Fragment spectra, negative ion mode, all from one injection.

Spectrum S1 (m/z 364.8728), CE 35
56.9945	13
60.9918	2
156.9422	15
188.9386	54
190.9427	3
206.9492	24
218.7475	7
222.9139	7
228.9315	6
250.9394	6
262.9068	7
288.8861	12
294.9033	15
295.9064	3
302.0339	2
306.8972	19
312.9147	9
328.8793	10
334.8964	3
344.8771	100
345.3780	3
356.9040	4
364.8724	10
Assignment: Reads as inorganic or metal-containing ion. Estimated probability 0.80. Observed at 1490 s.

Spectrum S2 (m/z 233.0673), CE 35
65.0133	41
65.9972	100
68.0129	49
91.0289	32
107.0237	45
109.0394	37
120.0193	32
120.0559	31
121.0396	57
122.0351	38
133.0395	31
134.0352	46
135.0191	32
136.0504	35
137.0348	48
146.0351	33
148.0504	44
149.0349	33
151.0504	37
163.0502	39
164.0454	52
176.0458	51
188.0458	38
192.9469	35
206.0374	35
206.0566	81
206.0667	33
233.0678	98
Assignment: Neutral losses: HCN to 206.0566, CH3NO to 188.0458. Observed at 1499 s.

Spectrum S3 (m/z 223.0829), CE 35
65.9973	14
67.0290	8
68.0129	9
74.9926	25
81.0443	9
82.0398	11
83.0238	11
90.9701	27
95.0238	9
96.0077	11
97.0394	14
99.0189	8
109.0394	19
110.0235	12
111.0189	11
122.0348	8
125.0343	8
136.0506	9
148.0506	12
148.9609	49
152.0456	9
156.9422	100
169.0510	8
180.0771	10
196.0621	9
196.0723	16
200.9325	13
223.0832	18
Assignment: Neutral losses: HCN to 196.0723, HNCO to 180.0771, C2H5NO2 to 148.0506. Observed at 1460 s.

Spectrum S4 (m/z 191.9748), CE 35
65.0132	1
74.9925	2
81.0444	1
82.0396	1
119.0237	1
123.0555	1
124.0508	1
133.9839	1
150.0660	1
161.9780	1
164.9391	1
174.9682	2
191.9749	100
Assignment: Reads as inorganic or metal-containing ion. This scan alone may not settle the call. Estimated probability 0.78. Observed at 1342 s.

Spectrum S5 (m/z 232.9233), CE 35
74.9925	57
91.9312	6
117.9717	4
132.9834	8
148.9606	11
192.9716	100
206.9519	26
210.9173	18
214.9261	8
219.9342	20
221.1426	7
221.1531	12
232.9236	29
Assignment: Reads as inorganic or metal-containing ion. Estimated probability 0.80. Observed at 1073 s.

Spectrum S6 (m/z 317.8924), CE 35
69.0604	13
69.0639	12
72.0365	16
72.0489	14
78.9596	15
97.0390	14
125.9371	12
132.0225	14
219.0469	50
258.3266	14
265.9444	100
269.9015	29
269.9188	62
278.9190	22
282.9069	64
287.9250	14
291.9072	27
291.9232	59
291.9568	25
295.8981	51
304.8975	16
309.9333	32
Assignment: Reads as inorganic or metal-containing ion. Estimated probability 0.80. Observed at 1205 s.

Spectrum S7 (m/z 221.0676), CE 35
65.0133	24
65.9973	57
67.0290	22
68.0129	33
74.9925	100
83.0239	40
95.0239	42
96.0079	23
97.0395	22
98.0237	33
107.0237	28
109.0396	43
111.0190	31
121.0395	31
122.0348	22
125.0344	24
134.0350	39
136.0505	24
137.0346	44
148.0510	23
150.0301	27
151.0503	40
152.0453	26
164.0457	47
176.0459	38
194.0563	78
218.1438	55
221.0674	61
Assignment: Neutral losses: CH3NO to 176.0459. Observed at 1450 s.

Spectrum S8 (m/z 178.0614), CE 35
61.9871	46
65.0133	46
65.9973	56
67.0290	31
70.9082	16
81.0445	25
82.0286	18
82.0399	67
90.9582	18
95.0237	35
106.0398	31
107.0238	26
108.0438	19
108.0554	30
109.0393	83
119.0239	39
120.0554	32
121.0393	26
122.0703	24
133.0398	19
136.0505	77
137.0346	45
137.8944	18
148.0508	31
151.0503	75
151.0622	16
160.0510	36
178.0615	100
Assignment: Neutral losses: H2O to 160.0510, HCN to 151.0503, CH2O to 148.0508, C2H2O to 136.0505. Tentative composition C8H8N3O2-. This scan alone may not settle the call. Observed at 1335 s.

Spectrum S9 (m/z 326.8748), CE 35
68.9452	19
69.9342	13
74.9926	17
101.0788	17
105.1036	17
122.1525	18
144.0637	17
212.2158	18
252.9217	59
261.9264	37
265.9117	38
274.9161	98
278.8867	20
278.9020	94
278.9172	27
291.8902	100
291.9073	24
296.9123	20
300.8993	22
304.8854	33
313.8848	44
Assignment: Reads as inorganic or metal-containing ion. Estimated probability 0.80. Observed at 1153 s.

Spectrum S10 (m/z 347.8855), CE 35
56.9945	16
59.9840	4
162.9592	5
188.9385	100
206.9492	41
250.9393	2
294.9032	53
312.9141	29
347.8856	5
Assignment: Reads as inorganic or metal-containing ion. Estimated probability 0.80. Observed at 1495 s.

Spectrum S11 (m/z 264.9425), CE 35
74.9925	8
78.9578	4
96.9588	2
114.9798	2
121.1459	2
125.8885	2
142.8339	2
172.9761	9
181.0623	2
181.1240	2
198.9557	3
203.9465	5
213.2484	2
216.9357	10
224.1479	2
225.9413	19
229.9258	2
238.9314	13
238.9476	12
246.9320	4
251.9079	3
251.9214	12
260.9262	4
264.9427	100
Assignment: Reads as inorganic or metal-containing ion. Estimated probability 0.80. Observed at 1261 s.

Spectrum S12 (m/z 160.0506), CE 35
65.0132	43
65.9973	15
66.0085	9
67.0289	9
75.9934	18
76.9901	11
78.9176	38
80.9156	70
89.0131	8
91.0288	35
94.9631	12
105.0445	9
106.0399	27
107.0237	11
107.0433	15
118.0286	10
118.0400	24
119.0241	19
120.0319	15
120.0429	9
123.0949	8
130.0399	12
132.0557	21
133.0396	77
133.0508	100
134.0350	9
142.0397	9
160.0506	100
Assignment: Neutral losses: HCN to 133.0396, CO to 132.0557, CH2O to 130.0399, C2H2O to 118.0400. Observed at 1226 s.

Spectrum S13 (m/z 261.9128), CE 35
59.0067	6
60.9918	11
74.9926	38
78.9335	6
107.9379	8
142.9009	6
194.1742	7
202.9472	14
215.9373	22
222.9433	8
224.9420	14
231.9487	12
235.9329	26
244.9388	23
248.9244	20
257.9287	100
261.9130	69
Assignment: Reads as inorganic or metal-containing ion. Estimated probability 0.80. Observed at 1286 s.

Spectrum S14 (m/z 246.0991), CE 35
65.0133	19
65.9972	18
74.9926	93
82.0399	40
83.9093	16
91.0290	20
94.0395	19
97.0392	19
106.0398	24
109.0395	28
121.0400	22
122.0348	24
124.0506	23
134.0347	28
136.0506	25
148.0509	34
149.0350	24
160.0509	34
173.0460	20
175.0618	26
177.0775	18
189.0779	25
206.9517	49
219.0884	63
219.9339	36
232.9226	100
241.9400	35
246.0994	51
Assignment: Neutral losses: HCN to 219.0884. By mass alone: 173.0460 C7H9O5-. Observed at 1411 s.

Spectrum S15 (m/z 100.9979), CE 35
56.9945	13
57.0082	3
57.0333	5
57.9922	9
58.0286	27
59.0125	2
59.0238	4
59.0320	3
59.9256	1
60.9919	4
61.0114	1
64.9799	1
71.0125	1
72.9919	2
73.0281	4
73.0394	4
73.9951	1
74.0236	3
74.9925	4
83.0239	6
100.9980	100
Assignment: Neutral losses: HNCO to 57.9922. The spectrum may be mixed. Observed at 1465 s.

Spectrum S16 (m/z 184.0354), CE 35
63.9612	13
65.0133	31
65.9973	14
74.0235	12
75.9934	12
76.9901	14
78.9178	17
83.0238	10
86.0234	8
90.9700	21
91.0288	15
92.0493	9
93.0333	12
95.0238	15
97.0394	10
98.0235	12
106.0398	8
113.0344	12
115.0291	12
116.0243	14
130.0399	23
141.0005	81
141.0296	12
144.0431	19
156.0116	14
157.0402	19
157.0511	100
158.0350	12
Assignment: No confident match or formula. The spectrum may be mixed. Observed at 1484 s.

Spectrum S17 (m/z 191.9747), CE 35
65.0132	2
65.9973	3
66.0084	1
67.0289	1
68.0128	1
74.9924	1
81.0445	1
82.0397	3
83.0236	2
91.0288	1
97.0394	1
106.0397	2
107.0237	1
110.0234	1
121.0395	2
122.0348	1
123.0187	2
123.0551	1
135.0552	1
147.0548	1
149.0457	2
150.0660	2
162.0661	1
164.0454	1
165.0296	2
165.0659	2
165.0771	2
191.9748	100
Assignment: Unknown. The spectrum may be mixed. Observed at 1404 s.

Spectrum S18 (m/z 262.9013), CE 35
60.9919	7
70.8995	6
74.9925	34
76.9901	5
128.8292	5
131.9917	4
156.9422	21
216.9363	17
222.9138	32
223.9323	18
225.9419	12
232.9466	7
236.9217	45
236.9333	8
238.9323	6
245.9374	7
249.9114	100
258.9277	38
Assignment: Reads as inorganic or metal-containing ion. Estimated probability 0.80. Observed at 1077 s.

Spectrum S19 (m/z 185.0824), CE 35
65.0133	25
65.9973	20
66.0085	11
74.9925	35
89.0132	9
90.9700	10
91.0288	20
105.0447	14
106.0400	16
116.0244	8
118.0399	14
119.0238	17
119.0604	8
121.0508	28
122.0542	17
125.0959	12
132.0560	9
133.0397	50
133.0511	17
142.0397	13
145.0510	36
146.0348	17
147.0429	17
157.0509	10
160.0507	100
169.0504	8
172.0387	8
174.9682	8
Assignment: By mass alone: 157.0509 C7H9O4-, 145.0510 C6H9O4-, 133.0511 C5H9O4-. Observed at 1291 s.

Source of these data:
MS platform: Q Exactive
Run details: time: 0 hours; latitude and longitude as deposited: 48.15 N, 123.01 W; material: marine particulate matter on filter; setting: Puget Sound seawater, 8 m depth, summer; method: HILIC negative mode DDA; treatment: unamended control (no labelled homarine)
Study: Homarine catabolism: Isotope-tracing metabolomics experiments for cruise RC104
